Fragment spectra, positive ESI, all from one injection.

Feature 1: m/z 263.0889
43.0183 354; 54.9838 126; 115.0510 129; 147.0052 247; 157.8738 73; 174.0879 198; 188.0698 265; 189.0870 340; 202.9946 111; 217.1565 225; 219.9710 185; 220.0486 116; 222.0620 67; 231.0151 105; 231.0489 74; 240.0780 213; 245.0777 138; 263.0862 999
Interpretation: Losses from the precursor: H2O to 245.0777, C2H2O3 to 189.0870. Fragments with one fitting formula: 43.0183 C2H3O+.

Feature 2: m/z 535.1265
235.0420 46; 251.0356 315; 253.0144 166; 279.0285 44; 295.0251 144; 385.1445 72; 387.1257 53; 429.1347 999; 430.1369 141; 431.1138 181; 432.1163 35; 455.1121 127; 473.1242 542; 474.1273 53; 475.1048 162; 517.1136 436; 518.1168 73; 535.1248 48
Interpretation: Losses from the precursor: H2O to 517.1136, C2H4O2 to 475.1048.

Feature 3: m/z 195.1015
41.0389 184 <C3H5+>; 43.0182 268 <C2H3O+>; 43.0548 916 <C3H7+>; 55.0184 822 <C3H3O+>; 71.0491 999 <C4H7O+>; 79.0536 255 <C6H7+>; 81.0703 190 <C6H9+>; 91.0547 333 <C7H7+>; 93.0699 235 <C7H9+>; 95.0851 229 <C7H11+>; 108.0566 282 <C7H8O+•>; 109.1006 163 <C8H13+>; 121.0646 271 <C8H9O+>; 135.0440 219 <C8H7O2+>; 153.0542 444 <C8H9O3+>; 163.0747 699 <C10H11O2+>; 177.0900 997 <C11H13O2+>; 195.1009 773 <precursor>
Interpretation: Likely formula C11H14O3 ([M+H]+, ion C11H15O3+). (p = 0.86).

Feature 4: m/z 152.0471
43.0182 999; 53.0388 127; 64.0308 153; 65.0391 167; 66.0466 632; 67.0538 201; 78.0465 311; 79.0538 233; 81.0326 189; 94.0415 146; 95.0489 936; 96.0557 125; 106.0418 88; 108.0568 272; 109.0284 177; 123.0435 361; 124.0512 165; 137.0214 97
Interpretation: Losses from the precursor: CO to 124.0512, CO2 to 108.0568, C2H2O3 to 78.0465, C3H2O3 to 66.0466. Fragments with one fitting formula: 53.0388 C4H5+, 43.0182 C2H3O+. Formula candidates: C4H11NO3P+ (score 0.83, explains 77%). If right, neutral C4H10NO3P, [M+H]+.

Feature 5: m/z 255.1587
43.0182 176 <C2H3O+>; 57.0698 428 <C4H9+>; 95.0855 135 <C7H11+>; 107.0854 165 <C8H11+>; 109.1008 462 <C8H13+>; 125.0957 199 <C8H13O+>; 135.0788 180; 137.0952 393 <C9H13O+>; 139.0745 360 <C8H11O2+>; 149.1315 490 <C11H17+>; 151.1114 122 <C10H15O+>; 151.1474 619 <C11H19+>; 167.1417 224 <C11H19O+>; 175.1471 140 <C13H19+>; 181.0851 682 <C10H13O3+>; 191.1418 171 <C13H19O+>; 195.0992 239; 195.1369 999 <C12H19O2+>
Interpretation: Likely formula C14H22O4 ([M+H]+, ion C14H23O4+). (p = 0.86).

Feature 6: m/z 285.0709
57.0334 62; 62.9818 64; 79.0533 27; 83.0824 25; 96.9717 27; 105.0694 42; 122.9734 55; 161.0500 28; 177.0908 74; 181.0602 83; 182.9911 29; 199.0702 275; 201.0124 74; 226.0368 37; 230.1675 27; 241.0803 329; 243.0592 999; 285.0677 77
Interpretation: Losses from the precursor: C2H2O to 243.0592, CO2 to 241.0803, C3H2O3 to 199.0702. Fragments with one fitting formula: 57.0334 C3H5O+. Formula candidates: C14H18ClO2S+ (score 0.20, explains 49%).

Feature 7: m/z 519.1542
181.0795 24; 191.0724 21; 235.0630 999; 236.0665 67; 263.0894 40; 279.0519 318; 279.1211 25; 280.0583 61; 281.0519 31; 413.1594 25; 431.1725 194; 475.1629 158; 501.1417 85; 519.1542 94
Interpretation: Losses from the precursor: CO2 to 475.1629. Formula candidates: C23H27N4O8S+ (score 0.22, explains 93%).

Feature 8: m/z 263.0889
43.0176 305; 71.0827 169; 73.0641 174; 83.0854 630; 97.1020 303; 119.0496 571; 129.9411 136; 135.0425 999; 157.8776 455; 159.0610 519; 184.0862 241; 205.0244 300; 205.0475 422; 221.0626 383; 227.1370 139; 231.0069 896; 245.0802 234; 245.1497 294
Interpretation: Fragments with one fitting formula: 83.0854 C6H11+, 43.0176 C2H3O+.

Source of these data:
Organism: Homo sapiens
Acquired on: 6545 Q-TOF LC/MS
Study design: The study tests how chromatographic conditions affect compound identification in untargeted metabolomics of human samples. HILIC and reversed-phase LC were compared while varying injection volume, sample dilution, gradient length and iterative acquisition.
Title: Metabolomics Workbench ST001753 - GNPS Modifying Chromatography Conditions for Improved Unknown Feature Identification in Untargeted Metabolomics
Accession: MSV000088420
